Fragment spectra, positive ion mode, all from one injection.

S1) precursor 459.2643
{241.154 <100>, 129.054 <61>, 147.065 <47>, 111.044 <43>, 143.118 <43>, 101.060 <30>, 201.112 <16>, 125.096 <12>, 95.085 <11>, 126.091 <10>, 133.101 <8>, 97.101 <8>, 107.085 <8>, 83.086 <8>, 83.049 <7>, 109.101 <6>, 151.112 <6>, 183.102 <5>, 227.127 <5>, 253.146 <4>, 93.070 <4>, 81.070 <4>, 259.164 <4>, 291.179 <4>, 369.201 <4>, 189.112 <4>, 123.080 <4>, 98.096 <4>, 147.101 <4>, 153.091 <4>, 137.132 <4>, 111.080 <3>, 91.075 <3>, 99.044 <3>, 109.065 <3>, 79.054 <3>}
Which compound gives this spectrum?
Low-mass fragments fit 147.065 C6H11O4+, 143.118 C7H15N2O+, 133.101 C10H13+, 129.054 C6H9O3+, 126.091 C7H12NO+, 111.044 C6H7O2+, 101.060 C5H9O2+, 95.085 C7H11+. Retention time: 279 s.

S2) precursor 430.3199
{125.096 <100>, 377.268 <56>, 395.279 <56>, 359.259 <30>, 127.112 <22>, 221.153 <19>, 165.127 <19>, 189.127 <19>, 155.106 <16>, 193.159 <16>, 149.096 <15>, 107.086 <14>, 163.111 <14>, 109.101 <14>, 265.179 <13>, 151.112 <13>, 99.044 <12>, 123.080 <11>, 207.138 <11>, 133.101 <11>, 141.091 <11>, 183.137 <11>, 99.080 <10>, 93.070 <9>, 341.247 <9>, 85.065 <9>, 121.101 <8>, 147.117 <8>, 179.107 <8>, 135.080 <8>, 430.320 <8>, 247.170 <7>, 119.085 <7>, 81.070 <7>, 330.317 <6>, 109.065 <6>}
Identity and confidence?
Low-mass fragments fit 165.127 C11H17O+, 163.111 C11H15O+, 155.106 C9H15O2+, 151.112 C10H15O+, 149.096 C10H13O+, 127.112 C8H15O+, 109.101 C8H13+, 107.086 C8H11+. Retention time: 279 s.

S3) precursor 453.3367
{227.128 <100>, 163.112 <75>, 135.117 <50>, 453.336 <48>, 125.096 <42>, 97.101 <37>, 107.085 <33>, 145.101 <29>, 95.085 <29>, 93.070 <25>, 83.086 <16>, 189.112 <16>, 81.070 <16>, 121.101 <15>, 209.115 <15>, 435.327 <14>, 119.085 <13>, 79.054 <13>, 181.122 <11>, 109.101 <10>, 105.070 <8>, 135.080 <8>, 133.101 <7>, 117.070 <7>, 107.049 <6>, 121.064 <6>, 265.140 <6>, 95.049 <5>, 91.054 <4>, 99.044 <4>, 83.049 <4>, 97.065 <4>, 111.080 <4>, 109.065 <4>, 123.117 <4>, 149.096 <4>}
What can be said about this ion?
Assigned ions: 163.112 C11H15O+, 135.117 C10H15+, 97.101 C7H13+. Tentative composition C30H45O3+. Retention time: 280 s.

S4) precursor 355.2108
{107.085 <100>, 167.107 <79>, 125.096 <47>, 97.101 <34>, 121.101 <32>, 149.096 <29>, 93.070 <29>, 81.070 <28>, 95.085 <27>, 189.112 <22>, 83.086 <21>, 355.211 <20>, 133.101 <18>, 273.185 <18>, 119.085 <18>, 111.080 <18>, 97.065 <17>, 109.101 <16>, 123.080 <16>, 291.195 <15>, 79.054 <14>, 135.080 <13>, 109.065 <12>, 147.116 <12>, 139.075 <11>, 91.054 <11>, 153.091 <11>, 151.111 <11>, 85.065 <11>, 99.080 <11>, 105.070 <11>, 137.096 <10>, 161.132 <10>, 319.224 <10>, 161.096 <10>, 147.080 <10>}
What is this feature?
Main product ions: 167.107 C10H15O2+, 107.085 C8H11+. Ion C19H31O6+, likely [M+H]+ of C19H30O6; structure open. Retention time: 280 s.

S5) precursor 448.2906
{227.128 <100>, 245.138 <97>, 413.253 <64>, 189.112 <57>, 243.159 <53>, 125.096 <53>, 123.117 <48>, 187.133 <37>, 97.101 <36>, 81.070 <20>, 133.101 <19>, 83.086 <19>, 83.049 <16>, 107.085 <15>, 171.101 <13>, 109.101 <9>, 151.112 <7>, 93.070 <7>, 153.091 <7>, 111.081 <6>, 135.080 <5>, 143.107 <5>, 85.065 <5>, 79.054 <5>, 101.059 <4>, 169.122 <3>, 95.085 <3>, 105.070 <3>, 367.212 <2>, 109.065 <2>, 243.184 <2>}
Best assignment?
Tentative composition C22H42NO8+. Retention time: 281 s.

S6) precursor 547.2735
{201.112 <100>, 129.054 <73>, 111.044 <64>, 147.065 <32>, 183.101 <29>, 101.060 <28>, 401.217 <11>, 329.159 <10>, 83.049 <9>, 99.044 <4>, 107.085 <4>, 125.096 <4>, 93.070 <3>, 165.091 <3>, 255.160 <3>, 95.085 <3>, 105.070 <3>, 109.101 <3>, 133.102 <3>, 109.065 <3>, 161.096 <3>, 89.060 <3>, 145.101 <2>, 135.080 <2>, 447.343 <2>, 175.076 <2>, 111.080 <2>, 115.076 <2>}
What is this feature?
Fragments: 201.112 C10H17O4+, 147.065 C6H11O4+, 129.054 C6H9O3+, 111.044 C6H7O2+. Ion C26H43O12+, likely [M+H]+ of C26H42O12; structure open. Class: Carboxylic acids and derivatives. Retention time: 282 s.
Candidates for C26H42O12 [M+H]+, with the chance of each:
O=C(O)CCCCC(=O)OCCCCOC(=O)CCCCC(=O)OCCCCOC(=O)CCCCC(=O)O (in silico) (16%)
none of these (84%)

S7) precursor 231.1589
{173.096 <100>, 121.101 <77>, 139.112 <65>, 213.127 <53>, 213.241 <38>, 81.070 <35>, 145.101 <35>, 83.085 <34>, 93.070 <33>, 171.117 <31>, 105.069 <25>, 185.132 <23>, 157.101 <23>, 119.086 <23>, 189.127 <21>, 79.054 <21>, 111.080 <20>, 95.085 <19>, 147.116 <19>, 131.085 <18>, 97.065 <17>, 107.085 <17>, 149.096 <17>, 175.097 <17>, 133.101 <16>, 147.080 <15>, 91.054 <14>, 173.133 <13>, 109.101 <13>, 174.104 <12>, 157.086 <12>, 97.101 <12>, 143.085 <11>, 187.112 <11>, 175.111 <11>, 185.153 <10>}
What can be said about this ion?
Fragment formulas: 145.101 C11H13+, 139.112 C9H15O+, 121.101 C9H13+, 93.070 C7H9+, 83.085 C6H11+, 81.070 C6H9+. Ion C12H23O4+, likely [M+H]+ of C12H22O4; structure open. Retention time: 282 s.

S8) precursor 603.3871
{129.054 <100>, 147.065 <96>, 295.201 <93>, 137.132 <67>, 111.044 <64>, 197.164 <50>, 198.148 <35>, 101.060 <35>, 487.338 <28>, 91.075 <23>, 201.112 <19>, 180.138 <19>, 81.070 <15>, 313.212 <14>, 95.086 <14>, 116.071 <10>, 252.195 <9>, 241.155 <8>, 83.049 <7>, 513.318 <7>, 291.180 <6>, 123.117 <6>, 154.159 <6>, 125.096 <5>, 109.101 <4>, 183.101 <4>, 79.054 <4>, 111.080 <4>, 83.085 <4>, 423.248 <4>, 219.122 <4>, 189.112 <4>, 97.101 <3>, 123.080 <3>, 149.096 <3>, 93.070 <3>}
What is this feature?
Tentative composition C33H56NaO8+. The call may need more than this one scan. Retention time: 283 s.

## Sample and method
Study organism: Homo sapiens
MS platform: Q Exactive
Study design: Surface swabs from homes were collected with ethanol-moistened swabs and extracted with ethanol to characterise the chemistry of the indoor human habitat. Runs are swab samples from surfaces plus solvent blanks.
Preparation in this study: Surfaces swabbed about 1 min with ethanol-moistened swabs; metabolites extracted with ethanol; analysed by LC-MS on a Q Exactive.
Setting: house
Material: surface swab
Extract: ethanol
Study: Homechem LCMS data
MassIVE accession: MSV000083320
